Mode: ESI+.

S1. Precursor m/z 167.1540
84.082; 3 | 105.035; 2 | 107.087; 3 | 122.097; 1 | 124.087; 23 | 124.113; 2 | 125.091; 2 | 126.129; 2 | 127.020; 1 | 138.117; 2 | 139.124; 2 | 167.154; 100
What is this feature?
Tentative composition C10H19N2+. This spectrum alone may not be enough to confirm it. Retention 701 s.

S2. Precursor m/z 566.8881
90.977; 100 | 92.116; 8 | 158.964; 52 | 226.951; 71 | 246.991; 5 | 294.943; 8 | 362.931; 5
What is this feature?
Likely inorganic or metal-containing ion. Retention 695 s.

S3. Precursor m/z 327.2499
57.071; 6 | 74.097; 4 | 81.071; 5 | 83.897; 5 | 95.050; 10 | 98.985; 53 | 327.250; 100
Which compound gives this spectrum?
Fragments with one fitting formula: 81.071 C6H9+, 74.097 C4H12N+, 57.071 C4H9+. No formula scored well. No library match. Retention 701 s.

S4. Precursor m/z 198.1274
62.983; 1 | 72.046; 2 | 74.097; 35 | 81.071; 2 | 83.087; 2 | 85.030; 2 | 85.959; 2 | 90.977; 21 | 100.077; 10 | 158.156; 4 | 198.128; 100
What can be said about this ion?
Fragments with one fitting formula: 81.071 C6H9+, 74.097 C4H12N+. No formula scored well. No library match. Retention 691 s.

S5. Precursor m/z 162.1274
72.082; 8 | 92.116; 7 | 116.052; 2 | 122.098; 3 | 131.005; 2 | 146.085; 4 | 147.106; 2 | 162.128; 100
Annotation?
Tentative composition C11H16N+. A better scan would help confirm this. Retention 698 s.

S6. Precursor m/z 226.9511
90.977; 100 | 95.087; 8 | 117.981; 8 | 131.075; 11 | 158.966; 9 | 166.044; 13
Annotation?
Probably not a sample metabolite as such: salt cluster ion, C3H3O6Na4+. A better scan would help confirm this. Retention 694 s.

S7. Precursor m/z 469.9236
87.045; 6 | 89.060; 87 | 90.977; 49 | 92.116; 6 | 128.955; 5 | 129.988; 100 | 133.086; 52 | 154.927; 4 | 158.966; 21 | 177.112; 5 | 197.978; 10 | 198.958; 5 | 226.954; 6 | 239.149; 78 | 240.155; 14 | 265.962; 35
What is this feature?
Fragments with one fitting formula: 89.060 C4H9O2+, 87.045 C4H7O2+. Often a marker: 89.060 (polyethylene glycol unit); isomers are possible. No formula scored well. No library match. Retention 702 s.

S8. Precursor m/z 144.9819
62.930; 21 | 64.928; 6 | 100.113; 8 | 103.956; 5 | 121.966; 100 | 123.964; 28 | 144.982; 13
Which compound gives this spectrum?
Likely inorganic or metal-containing ion. Retention 704 s.

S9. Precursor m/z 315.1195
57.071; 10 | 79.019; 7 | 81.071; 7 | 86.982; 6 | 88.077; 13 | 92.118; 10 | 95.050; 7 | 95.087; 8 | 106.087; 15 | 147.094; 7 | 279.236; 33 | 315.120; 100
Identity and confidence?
Fragments with one fitting formula: 106.087 C4H12NO2+, 95.087 C7H11+, 88.077 C4H10NO+, 81.071 C6H9+, 79.019 C5H3O+, 57.071 C4H9+. No formula scored well. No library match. Retention 694 s.

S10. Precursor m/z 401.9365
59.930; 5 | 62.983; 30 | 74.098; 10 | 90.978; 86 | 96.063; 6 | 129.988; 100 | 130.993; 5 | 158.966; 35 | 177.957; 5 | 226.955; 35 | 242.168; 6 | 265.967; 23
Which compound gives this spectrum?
Likely inorganic or metal-containing ion. Retention 702 s.

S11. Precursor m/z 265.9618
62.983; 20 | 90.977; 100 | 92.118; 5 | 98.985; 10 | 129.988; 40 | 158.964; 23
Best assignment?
Likely inorganic or metal-containing ion. Retention 699 s.

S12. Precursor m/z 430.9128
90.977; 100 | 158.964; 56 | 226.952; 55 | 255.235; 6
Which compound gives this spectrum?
Likely inorganic or metal-containing ion. Retention 700 s.

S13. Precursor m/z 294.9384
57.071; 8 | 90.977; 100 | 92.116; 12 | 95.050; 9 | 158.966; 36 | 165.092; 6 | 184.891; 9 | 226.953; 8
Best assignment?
Likely inorganic or metal-containing ion. Retention 697 s.

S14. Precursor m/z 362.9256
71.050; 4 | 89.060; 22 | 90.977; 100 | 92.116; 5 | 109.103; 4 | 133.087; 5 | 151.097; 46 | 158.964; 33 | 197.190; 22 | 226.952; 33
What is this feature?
Likely inorganic or metal-containing ion. Retention 696 s.

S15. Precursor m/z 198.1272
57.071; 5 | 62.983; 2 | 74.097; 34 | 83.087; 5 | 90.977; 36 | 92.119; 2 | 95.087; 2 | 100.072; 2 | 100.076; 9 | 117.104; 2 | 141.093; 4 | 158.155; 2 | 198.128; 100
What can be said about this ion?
Fragments with one fitting formula: 141.093 C8H13O2+, 83.087 C6H11+, 74.097 C4H12N+, 57.071 C4H9+. No formula scored well. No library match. Retention 702 s.

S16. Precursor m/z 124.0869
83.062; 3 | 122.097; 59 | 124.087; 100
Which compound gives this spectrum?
Tentative composition C6H10N3+. Retention 704 s.

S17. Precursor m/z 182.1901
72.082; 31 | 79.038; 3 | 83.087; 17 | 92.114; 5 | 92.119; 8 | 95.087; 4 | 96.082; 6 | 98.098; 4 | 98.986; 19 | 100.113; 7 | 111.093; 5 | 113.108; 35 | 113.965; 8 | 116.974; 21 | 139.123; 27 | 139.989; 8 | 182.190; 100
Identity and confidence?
The ion is C12H24N+. Retention 689 s.

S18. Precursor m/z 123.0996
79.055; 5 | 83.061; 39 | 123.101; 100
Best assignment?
Tentative composition C8H12N+. The selected precursor is its M+1 isotope peak. Retention 702 s.

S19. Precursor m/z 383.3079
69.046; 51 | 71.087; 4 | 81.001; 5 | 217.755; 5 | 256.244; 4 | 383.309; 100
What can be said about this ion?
Fragments with one fitting formula: 71.087 C5H11+, 69.046 C3H5N2+. Tentative formulas, best first: C25H39N2O+ 0.08. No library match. Retention 691 s.

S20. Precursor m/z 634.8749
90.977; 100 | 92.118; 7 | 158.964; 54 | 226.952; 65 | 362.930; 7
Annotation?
Likely inorganic or metal-containing ion. Retention 700 s.

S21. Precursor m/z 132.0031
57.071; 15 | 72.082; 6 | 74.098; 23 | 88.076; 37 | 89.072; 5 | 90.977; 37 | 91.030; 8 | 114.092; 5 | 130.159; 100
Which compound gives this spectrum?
No formula scored well. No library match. Retention 696 s.

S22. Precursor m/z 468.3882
89.060; 100 | 90.973; 6 | 90.978; 26 | 92.116; 6 | 127.113; 4 "C8H15O+" | 129.988; 47 | 133.086; 50 | 158.966; 5 | 177.114; 6 | 197.977; 5 | 226.954; 5 | 239.149; 90 "C10H23O6+" | 240.155; 8 | 265.963; 31 | 283.178; 8 "C12H27O7+"
What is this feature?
Tentatively Hexaethylene glycol monododecyl ether, CCCCCCCCCCCCOCCOCCOCCOCCOCCOCCO or a related isomer (C24H50O7, [M+NH4]+). Retention 700 s.
Chance of each structure for C24H50O7 [M+NH4]+: OCCCCCCCCCCCCCCOCCOCCOCCOCCOCCO (in silico): 0.08; CCCCCCCCCCCCC(O)COCCOCCOCCOCCOCCO: 0.06; Hexaethylene glycol monododecyl ether, CCCCCCCCCCCCOCCOCCOCCOCCOCCOCCO: 0.04; something else: 0.82

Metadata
Source given for the study: Law enforcement seizures, Powder
Sample: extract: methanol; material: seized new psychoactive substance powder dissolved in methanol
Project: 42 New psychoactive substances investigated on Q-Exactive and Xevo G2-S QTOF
